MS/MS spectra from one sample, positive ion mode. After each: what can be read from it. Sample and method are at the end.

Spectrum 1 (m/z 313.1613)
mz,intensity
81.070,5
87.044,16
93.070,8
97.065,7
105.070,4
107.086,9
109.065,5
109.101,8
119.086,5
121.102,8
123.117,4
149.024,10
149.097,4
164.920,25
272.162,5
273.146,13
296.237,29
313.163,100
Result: Ion formula probably C14H26NaO6+. This spectrum alone may not be enough to confirm it. It comes off at 8.8 min.

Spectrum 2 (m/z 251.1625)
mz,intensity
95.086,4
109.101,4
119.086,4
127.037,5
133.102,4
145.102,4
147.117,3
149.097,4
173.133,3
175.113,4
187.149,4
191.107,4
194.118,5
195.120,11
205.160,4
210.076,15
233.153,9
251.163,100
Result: Precursor loses H2O to 233.153. Main product ions: 233.153 C15H21O2+, 205.160 C14H21O+. Composition C15H23O3+; not identified further. It comes off at 8.8 min.
Structure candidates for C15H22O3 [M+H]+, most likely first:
  2-cis,4-trans-xanthoxin, CC(C=CC12OC1(C)CC(O)CC2(C)C)=CC=O: 0.10
  other: 0.90

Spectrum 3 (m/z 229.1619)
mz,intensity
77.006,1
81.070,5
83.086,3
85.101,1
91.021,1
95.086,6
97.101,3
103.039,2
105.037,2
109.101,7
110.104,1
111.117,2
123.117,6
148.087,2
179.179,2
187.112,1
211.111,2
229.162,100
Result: Assigned ions: 123.117 C9H15+, 109.101 C8H13+, 95.086 C7H11+, 81.070 C6H9+. Ion C13H25OS+, likely [M+H]+ of C13H24OS; structure open. It comes off at 9.0 min.

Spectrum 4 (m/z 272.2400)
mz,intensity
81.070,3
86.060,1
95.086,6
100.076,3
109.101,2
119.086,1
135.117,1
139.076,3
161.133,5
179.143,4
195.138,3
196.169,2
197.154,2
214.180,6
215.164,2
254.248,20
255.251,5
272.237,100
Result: No confident formula. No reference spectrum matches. It comes off at 9.0 min.

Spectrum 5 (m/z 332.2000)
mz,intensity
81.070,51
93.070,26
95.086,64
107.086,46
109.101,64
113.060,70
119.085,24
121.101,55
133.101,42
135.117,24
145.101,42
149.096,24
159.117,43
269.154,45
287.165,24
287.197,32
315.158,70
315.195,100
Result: Low-mass fragments fit 121.101 C9H13+, 109.101 C8H13+, 107.086 C8H11+, 95.086 C7H11+, 81.070 C6H9+. No confident formula. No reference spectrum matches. It comes off at 8.6 min.

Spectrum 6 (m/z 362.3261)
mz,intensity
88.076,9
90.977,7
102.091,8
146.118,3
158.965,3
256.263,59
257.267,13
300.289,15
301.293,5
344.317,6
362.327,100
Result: Precursor loses H2O to 344.317. Fragment formulas: 300.289 C18H38NO2+, 256.263 C16H34NO+, 88.076 C4H10NO+. [M+H]+ of C20H43NO4; a weak lead is CCCCCCCCCCCCN(CCOCCO)CCOCCO or something close to it. It comes off at 8.7 min.
Structure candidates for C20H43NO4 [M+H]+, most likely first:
  CCCCCCCCCCCCN(CCOCCO)CCOCCO: 0.51
  other: 0.49

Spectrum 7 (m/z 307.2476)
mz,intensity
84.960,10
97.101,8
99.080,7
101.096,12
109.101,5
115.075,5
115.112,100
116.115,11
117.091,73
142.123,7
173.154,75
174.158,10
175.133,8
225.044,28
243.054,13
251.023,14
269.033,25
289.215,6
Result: Fragment formulas: 173.154 C10H21O2+, 115.112 C7H15O+. Ion C16H35O5+, likely [M+H]+ of C16H34O5; structure open. It comes off at 8.9 min.

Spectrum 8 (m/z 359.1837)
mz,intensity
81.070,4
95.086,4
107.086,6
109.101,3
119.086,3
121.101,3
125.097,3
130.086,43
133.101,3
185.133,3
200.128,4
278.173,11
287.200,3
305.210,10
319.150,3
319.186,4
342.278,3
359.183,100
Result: Ion formula probably C21H27O5+. A better scan would help confirm this. It comes off at 8.7 min.

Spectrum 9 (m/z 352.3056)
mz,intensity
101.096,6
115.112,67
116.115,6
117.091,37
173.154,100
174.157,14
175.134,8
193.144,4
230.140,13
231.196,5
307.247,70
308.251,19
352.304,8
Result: Precursor loses C2H7N to 307.247. Fragments: 307.247 C16H35O5+, 173.154 C10H21O2+, 117.091 C6H13O2+, 115.112 C7H15O+. Ion C18H42NO5+, likely [M+NH4]+ of C18H38O5; structure open. It comes off at 9.0 min.
Structure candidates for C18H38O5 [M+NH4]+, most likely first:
  1-[2-[2-[2-(2-ethoxypropoxy)propoxy]propoxy]propoxy]butane, CCCCOCC(C)OCC(C)OCC(C)OCC(C)OCC: 0.14
  other: 0.86

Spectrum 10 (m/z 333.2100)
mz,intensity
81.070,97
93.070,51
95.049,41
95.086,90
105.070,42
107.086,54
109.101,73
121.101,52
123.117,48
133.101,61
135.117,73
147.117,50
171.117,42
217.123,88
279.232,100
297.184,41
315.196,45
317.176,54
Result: Low-mass fragments fit 135.117 C10H15+, 133.101 C10H13+, 109.101 C8H13+, 95.086 C7H11+, 81.070 C6H9+. No confident formula. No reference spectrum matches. It comes off at 8.9 min.

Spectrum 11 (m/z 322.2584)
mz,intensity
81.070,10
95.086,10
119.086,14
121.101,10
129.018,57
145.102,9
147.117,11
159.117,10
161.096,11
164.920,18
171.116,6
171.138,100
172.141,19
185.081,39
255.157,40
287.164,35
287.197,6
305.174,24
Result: Assigned ions: 171.138 C10H19O2+, 119.086 C9H11+. Ion formula probably C16H36NO5+. It comes off at 8.5 min.

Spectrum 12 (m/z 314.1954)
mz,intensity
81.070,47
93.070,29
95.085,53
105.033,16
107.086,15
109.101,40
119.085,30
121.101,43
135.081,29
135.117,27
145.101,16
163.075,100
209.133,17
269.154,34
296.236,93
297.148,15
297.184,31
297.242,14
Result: Ion formula probably C16H28NO5+. Another ion of the same compound would help confirm this. It comes off at 9.0 min.

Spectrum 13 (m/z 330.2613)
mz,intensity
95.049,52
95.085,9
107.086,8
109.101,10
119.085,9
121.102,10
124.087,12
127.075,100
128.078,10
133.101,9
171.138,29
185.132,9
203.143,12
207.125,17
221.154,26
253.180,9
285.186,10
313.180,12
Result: Ion formula probably C18H36NO4+. A better scan would help confirm this. It comes off at 8.8 min.

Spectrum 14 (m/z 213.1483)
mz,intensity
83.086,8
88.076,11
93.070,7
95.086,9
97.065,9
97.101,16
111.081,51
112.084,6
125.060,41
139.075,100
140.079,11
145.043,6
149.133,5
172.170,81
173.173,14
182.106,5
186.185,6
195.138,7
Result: Fragment formulas: 139.075 C8H11O2+, 125.060 C7H9O2+, 111.081 C7H11O+, 97.101 C7H13+. Ion C12H21O3+, likely [M+H]+ of C12H20O3; structure open. It comes off at 9.0 min.

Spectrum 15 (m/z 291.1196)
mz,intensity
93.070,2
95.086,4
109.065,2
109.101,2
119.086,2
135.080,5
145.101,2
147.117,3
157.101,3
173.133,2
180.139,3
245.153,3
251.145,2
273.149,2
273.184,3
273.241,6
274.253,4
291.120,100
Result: Ion formula probably C14H20NaO5+. This spectrum alone may not be enough to confirm it. It comes off at 8.7 min.

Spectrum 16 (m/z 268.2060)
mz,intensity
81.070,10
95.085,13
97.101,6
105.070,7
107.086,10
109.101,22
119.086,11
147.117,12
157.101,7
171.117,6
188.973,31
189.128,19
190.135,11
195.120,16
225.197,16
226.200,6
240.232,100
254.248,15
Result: Low-mass fragments fit 147.117 C11H15+, 119.086 C9H11+, 109.101 C8H13+, 95.085 C7H11+, 81.070 C6H9+. No confident formula. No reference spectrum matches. It comes off at 8.5 min.

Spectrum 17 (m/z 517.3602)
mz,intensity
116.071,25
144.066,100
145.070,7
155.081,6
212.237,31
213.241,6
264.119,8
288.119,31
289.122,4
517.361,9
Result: Low-mass fragments fit 144.066 C6H10NO3+, 116.071 C5H10NO2+. No confident formula. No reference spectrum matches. It comes off at 8.7 min.

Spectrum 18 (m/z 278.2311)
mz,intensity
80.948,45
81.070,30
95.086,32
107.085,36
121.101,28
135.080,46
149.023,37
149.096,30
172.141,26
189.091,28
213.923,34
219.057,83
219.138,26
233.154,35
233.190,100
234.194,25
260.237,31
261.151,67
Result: No confident formula. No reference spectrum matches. It comes off at 8.5 min.

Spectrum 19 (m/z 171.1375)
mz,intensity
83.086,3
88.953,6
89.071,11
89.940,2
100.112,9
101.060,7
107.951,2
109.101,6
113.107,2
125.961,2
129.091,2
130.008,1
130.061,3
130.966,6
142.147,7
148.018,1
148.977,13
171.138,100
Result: Precursor loses C3H6 to 129.091. Ion C10H19O2+, likely [M+H]+ of C10H18O2; structure open. It comes off at 8.7 min.

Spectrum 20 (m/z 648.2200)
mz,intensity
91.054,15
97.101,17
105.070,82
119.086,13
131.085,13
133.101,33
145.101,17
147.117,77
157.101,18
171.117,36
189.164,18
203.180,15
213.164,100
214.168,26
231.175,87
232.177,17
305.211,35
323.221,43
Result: Low-mass fragments fit 171.117 C13H15+, 157.101 C12H13+, 147.117 C11H15+, 133.101 C10H13+, 105.070 C8H9+. No confident formula. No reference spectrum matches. It comes off at 8.7 min.

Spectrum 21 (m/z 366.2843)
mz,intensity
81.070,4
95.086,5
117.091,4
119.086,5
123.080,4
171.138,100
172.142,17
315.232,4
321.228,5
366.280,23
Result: Peaks explained: 321.228 C16H33O6+, 171.138 C10H19O2+, 119.086 C9H11+, 95.086 C7H11+. [M+NH4]+ of C18H36O6; a weak lead is 2-[2-[2-(2-ethoxyethoxy)ethoxy]ethoxy]ethyl octanoate, CCCCCCCC(=O)OCCOCCOCCOCCOCC or something close to it. It comes off at 8.6 min.
Structure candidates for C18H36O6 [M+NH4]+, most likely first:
  2-[2-[2-(2-ethoxyethoxy)ethoxy]ethoxy]ethyl octanoate, CCCCCCCC(=O)OCCOCCOCCOCCOCC: 0.35
  CCCCC(CC)C(=O)OCCOCCOCCOCCOCC: 0.05
  other: 0.60

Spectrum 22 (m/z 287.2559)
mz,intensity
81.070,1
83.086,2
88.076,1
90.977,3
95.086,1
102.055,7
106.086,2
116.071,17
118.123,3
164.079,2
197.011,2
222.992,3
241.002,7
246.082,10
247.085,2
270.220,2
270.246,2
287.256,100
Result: Low-mass fragments fit 83.086 C6H11+, 81.070 C6H9+. No confident formula. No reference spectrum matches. It comes off at 8.9 min.

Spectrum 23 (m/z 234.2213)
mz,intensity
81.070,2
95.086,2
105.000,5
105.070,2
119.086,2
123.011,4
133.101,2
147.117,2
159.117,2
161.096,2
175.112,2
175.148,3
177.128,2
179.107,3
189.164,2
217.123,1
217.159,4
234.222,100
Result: Precursor loses C2H7N to 189.164, C3H9N to 175.148. Main product ions: 175.148 C13H19+, 133.101 C10H13+, 119.086 C9H11+, 95.086 C7H11+. Ion formula probably C16H28N+. It comes off at 8.8 min.

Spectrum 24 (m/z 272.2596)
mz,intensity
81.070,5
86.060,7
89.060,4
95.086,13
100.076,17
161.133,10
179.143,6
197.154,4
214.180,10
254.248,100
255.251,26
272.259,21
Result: Fragments: 254.248 C16H32NO+, 100.076 C5H10NO+. Ion C16H34NO2+, likely [M+H]+ of C16H33NO2; structure open. It comes off at 8.9 min.
Structure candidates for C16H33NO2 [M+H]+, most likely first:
  CCCCCCCCCCCCN1CCOC(O)C1 (in silico): 0.11
  other: 0.89

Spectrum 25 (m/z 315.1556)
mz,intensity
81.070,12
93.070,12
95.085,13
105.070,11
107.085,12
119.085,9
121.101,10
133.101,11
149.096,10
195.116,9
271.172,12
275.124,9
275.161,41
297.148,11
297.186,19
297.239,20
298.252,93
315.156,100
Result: Main product ions: 95.085 C7H11+, 93.070 C7H9+, 81.070 C6H9+. Ion formula probably C17H24NaO4+. It comes off at 8.6 min.

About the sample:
Source given for the study: environmental samples
Instrument: Q Exactive
Study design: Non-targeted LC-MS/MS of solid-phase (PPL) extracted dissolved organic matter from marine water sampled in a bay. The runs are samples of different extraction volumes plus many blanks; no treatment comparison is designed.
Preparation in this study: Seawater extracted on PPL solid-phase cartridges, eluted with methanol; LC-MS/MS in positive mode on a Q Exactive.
Material: seawater dissolved organic matter
Method: positive mode
Extract: PPL solid-phase extraction
Data set: Marine DOM Hawaii K-Bay Survey
Tags: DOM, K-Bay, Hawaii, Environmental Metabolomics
